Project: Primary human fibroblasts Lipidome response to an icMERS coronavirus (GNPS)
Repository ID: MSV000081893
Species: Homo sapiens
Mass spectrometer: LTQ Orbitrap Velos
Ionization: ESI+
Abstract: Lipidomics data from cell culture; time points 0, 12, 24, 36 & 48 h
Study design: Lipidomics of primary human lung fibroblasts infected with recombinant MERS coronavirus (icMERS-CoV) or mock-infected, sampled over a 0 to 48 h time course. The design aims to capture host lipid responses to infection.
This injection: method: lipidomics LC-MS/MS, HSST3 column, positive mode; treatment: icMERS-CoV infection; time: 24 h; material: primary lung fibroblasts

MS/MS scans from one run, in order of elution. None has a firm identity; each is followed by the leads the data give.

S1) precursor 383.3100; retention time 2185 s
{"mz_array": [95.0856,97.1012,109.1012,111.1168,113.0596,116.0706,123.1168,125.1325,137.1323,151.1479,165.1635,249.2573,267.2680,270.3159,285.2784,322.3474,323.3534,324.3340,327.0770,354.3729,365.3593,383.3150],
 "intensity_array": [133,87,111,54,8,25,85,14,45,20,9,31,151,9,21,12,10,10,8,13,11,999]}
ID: Best ion formula, uncertain: C23H43O4+.
Fragment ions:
  95.0856 = C7H11+
  97.1012 = C7H13+
  109.1012 = C8H13+
  111.1168 = C8H15+
  113.0596 = C6H9O2+
  123.1168 = C9H15+
  125.1325 = C9H17+
  137.1323 = C10H17+
  151.1479 = C11H19+
  165.1635 = C12H21+
  249.2573 = C18H33+
  267.2680 = C18H35O+
  285.2784 = C18H37O2+ loss of C5H6O2
  383.3150 = C23H43O4+ precursor

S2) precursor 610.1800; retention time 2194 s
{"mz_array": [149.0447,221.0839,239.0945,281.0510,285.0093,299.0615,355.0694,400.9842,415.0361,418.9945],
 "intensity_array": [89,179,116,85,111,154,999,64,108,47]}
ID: Likely siloxane background ion.

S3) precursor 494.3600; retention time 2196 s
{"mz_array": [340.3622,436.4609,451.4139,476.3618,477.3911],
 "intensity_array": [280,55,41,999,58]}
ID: Composition C25H53NO6P+; not identified further. A better scan would help confirm this. Some main peaks are unassigned, so the spectrum may be mixed.
